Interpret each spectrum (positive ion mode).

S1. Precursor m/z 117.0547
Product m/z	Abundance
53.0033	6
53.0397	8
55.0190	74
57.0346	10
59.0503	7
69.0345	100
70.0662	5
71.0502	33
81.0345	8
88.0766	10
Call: Small ions: 71.0502 C4H7O+, 69.0345 C4H5O+. RT = 2.9 min

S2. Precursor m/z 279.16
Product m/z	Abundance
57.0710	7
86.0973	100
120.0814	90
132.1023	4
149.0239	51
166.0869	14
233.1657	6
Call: Small ions: 120.0814 C8H10N+, 86.0973 C5H12N+. Commonly read as 120.0814 (phenylalanine immonium), 86.0973 (leucine or isoleucine immonium), though other structures fit. RT = 2.9 min

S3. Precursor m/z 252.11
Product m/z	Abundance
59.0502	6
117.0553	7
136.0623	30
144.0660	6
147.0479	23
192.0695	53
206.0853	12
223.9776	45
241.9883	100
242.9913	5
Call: Small ions: 144.0660 C6H10NO3+, 136.0623 C5H6N5+, 117.0553 C5H9O3+. Commonly read as 136.0623 (protonated adenine), though other structures fit. RT = 2.9 min

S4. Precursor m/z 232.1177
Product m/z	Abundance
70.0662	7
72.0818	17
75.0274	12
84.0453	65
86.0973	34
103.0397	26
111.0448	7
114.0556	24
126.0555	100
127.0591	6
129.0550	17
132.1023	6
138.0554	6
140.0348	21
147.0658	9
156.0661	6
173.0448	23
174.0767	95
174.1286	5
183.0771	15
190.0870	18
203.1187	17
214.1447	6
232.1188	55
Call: Small ions: 126.0555 C6H8NO2+, 114.0556 C5H8NO2+, 111.0448 C6H7O2+, 103.0397 C4H7O3+, 86.0973 C5H12N+, 84.0453 C4H6NO+, 72.0818 C4H10N+, 70.0662 C4H8N+. Commonly read as 86.0973 (leucine or isoleucine immonium), 84.0453 (glutamate or glutamine fragment), though other structures fit. RT = 2.9 min

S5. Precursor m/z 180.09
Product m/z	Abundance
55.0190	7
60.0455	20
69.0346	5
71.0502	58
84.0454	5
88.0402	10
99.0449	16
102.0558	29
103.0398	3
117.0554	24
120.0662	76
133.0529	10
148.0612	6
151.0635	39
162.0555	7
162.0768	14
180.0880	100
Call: Small ions: 71.0502 C4H7O+. RT = 2.9 min

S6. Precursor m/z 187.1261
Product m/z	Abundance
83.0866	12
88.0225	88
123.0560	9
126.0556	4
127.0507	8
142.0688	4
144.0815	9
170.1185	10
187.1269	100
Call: Small ions: 83.0866 C6H11+. RT = 2.9 min

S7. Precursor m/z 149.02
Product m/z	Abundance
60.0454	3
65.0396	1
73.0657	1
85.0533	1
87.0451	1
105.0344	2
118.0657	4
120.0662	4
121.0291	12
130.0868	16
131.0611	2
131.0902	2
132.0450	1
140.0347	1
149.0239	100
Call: Small ions: 65.0396 C5H5+. RT = 3.0 min

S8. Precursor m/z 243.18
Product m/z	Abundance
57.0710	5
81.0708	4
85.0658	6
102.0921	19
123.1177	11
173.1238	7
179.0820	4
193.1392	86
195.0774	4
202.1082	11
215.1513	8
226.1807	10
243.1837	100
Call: Small ions: 123.1177 C9H15+, 102.0921 C5H12NO+, 85.0658 C5H9O+, 81.0708 C6H9+. RT = 3.0 min

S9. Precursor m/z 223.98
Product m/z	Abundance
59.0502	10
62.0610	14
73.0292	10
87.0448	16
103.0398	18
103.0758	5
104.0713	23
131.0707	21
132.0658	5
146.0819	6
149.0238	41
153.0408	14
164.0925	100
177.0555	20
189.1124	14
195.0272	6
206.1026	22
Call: Not annotated. RT = 3.0 min

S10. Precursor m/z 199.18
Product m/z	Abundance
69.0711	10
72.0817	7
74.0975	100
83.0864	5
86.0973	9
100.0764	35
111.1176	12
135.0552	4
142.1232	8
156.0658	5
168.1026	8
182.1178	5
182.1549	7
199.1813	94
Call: Small ions: 142.1232 C8H16NO+, 111.1176 C8H15+, 100.0764 C5H10NO+, 86.0973 C5H12N+, 83.0864 C6H11+, 74.0975 C4H12N+, 72.0817 C4H10N+. RT = 3.0 min

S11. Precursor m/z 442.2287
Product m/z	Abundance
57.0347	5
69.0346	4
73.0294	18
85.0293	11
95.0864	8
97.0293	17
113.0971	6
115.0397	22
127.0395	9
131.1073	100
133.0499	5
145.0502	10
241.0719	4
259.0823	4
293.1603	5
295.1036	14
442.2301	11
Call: Small ions: 131.1073 C7H15O2+, 127.0395 C6H7O3+, 115.0397 C5H7O3+, 113.0971 C7H13O+, 97.0293 C5H5O2+, 95.0864 C7H11+, 85.0293 C4H5O2+, 73.0294 C3H5O2+. RT = 3.0 min

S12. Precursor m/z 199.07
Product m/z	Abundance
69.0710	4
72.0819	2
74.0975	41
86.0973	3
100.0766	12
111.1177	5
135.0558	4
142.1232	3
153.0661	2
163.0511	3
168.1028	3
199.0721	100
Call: Small ions: 100.0766 C5H10NO+, 74.0975 C4H12N+. RT = 3.0 min

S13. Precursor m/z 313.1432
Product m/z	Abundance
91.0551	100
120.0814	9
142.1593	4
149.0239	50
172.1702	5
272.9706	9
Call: Small ions: 120.0814 C8H10N+, 91.0551 C7H7+. Commonly read as 91.0551 (benzyl or tropylium), though other structures fit. RT = 3.0 min

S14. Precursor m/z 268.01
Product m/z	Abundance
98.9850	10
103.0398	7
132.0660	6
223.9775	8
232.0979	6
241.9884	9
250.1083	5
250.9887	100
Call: Reads as inorganic or metal-containing ion. A better scan would help confirm this. (p = 0.78). RT = 3.1 min

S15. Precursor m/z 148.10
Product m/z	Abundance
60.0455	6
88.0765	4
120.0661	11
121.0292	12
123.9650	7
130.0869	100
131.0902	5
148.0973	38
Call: No confident match or formula. RT = 3.1 min

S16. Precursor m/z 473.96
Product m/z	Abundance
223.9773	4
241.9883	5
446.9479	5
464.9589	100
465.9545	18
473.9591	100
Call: Reads as inorganic or metal-containing ion. (p = 0.80). RT = 3.1 min

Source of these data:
Organism or sample type: Avena barbata
MS platform: Q Exactive
Preparation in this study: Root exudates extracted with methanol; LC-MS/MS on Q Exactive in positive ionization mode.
This injection: method: positive mode, MS/MS, Q Exactive; setting: hydroponic culture; material: root exudate; time: 6 weeks; extract: methanol
Project: Avena barbata exudates at different growth stages
